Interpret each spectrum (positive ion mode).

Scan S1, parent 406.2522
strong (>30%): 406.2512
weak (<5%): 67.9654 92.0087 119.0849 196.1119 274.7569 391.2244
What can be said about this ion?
Ion formula probably C30H32N+. This scan alone may not settle the call. It comes off at 24.6 min. CE 30.

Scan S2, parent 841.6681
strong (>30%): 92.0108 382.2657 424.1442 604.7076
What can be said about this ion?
The ion is C51H94KO6+. This ion alone may not settle the call. It comes off at 24.6 min. CE 30.

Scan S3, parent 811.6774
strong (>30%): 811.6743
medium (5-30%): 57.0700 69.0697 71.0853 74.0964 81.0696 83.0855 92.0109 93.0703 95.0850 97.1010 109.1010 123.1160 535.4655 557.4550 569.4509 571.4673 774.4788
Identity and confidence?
Ion formula probably C50H92NaO6+. It comes off at 24.6 min. CE 30.
Assigned peaks: 57.0700 = C4H9+; 69.0697 = C5H9+; 71.0853 = C5H11+; 81.0696 = C6H9+; 83.0855 = C6H11+; 93.0703 = C7H9+; 95.0850 = C7H11+; 97.1010 = C7H13+; 109.1010 = C8H13+; 123.1160 = C9H15+; 557.4550 = C36H61O4+; 571.4673 = C35H64NaO4+; 811.6743 = precursor

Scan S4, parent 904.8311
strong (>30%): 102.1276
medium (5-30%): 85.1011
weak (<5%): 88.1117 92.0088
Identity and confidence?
Ion formula probably C57H110NO6+. It comes off at 24.6 min. CE 30.
Assigned peaks: 85.1011 = C6H13+

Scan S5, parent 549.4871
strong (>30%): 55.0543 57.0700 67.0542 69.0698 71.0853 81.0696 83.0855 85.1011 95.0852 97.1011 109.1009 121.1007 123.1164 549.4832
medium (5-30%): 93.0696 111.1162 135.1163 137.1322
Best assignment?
Small ions: 137.1322 C10H17+, 135.1163 C10H15+, 123.1164 C9H15+, 121.1007 C9H13+, 111.1162 C8H15+, 109.1009 C8H13+, 97.1011 C7H13+, 95.0852 C7H11+, 93.0696 C7H9+, 85.1011 C6H13+, 83.0855 C6H11+, 81.0696 C6H9+, 71.0853 C5H11+, 69.0698 C5H9+, 67.0542 C5H7+, 57.0700 C4H9+, 55.0543 C4H7+. It comes off at 24.6 min. CE 30.

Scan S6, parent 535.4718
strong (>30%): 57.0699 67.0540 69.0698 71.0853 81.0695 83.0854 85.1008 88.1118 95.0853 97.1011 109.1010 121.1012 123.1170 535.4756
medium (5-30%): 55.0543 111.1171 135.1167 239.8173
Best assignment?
Small ions: 135.1167 C10H15+, 123.1170 C9H15+, 121.1012 C9H13+, 111.1171 C8H15+, 109.1010 C8H13+, 97.1011 C7H13+, 95.0853 C7H11+, 88.1118 C5H14N+, 85.1008 C6H13+, 83.0854 C6H11+, 81.0695 C6H9+, 71.0853 C5H11+, 69.0698 C5H9+, 67.0540 C5H7+, 57.0699 C4H9+, 55.0543 C4H7+. It comes off at 24.6 min. CE 30.

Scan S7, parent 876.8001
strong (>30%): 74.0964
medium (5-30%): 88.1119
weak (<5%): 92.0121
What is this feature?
Ion formula probably C55H106NO6+. It comes off at 24.6 min. CE 30.

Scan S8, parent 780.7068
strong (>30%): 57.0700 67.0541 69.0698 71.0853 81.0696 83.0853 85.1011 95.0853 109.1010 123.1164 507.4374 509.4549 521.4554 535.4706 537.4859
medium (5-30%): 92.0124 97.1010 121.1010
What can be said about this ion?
The ion is C48H94NO6+. Likely class: Glycerolipids. It comes off at 24.6 min. CE 30.
Assigned peaks: 57.0700 = C4H9+; 67.0541 = C5H7+; 69.0698 = C5H9+; 71.0853 = C5H11+; 81.0696 = C6H9+; 83.0853 = C6H11+; 85.1011 = C6H13+; 95.0853 = C7H11+; 97.1010 = C7H13+; 109.1010 = C8H13+; 121.1010 = C9H13+; 123.1164 = C9H15+; 509.4549 = C32H61O4+; 521.4554 = C33H61O4+; 535.4706 = C34H63O4+; 537.4859 = C34H65O4+

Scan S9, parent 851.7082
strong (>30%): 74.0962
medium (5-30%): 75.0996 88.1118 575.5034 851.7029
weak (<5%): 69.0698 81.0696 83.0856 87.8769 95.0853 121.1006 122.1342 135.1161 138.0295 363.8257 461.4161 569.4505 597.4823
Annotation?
The ion is C53H96NaO6+. This ion alone may not settle the call. Some main peaks are unassigned, so the spectrum may be mixed. The spectrum may be mixed. It comes off at 24.6 min. CE 30.

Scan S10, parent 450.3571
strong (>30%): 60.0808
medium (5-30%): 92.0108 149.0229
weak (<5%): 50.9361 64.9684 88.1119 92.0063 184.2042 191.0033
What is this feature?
The ion is C27H48NO4+. This scan alone may not settle the call. It comes off at 24.7 min. CE 30.
Assigned peaks: 60.0808 = C3H10N+; 149.0229 = C8H5O3+

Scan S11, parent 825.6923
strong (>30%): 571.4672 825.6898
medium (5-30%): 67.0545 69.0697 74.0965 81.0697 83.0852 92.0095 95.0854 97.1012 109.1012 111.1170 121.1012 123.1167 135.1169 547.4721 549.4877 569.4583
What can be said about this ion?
Ion formula probably C51H94NaO6+. It comes off at 24.7 min. CE 30.
Assigned peaks: 67.0545 = C5H7+; 69.0697 = C5H9+; 81.0697 = C6H9+; 83.0852 = C6H11+; 95.0854 = C7H11+; 97.1012 = C7H13+; 109.1012 = C8H13+; 111.1170 = C8H15+; 121.1012 = C9H13+; 123.1167 = C9H15+; 135.1169 = C10H15+; 547.4721 = C35H63O4+; 549.4877 = C35H65O4+; 571.4672 = C35H64NaO4+; 825.6898 = precursor

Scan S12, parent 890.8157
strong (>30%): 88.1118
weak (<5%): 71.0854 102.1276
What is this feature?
Ion formula probably C56H108NO6+. It comes off at 24.7 min. CE 30.

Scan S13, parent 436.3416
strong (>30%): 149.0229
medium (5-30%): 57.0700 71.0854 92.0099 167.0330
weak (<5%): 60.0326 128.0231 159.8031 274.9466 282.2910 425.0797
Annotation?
C26H46NO4+; most likely C26H42O4 as [M+NH4]+. No structure assigned. Likely class: Benzene and substituted derivatives. It comes off at 24.7 min. CE 30.
Assigned peaks: 57.0700 = C4H9+; 71.0854 = C5H11+; 149.0229 = C8H5O3+; 167.0330 = C8H7O4+
Possible structures for C26H42O4 [M+NH4]+ (probability): 0.11 Dinonyl phthalate, CCCCCCCCCOC(=O)c1ccccc1C(=O)OCCCCCCCCC; 0.05 Octyl decyl phthalate, CCCCCCCCCCOC(=O)c1ccccc1C(=O)OCCCCCCCC; 0.04 1-O-heptyl 2-O-undecyl benzene-1,2-dicarboxylate, CCCCCCCCCCCOC(=O)c1ccccc1C(=O)OCCCCCCC; 0.03 bis(2-ethylheptyl) benzene-1,2-dicarboxylate, CCCCCC(CC)COC(=O)c1ccccc1C(=O)OCC(CC)CCCCC; 0.77 not listed

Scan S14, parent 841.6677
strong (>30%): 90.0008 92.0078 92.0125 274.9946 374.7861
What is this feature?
The ion is C51H94KO6+. This ion alone may not settle the call. Some main peaks are unassigned, so the spectrum may be mixed. It comes off at 24.7 min. CE 30.

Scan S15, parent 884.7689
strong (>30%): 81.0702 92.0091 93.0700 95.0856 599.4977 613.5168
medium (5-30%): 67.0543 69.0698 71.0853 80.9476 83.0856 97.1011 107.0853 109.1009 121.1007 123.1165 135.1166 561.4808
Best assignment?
Ion formula probably C56H102NO6+. Likely class: Glycerolipids. It comes off at 24.7 min. CE 30.
Assigned peaks: 67.0543 = C5H7+; 69.0698 = C5H9+; 71.0853 = C5H11+; 81.0702 = C6H9+; 83.0856 = C6H11+; 93.0700 = C7H9+; 95.0856 = C7H11+; 97.1011 = C7H13+; 107.0853 = C8H11+; 109.1009 = C8H13+; 121.1007 = C9H13+; 123.1165 = C9H15+; 135.1166 = C10H15+; 613.5168 = C40H69O4+

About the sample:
Source: Mus musculus
Mass spectrometer: Thermo Q Exactive Orbitrap
Preparation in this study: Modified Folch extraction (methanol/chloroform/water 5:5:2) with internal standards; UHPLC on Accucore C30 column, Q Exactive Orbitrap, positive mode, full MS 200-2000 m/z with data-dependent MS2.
Run details: dose: 100 uM; treatment: branched-chain fatty acid mix (iso-FA 16:0, iso-FA 17:0, anteiso-FA 17:0); material: differentiated adipocytes (cultured cells); time: 96 h; strain: 3T3-L1; genotype: wild type
Title: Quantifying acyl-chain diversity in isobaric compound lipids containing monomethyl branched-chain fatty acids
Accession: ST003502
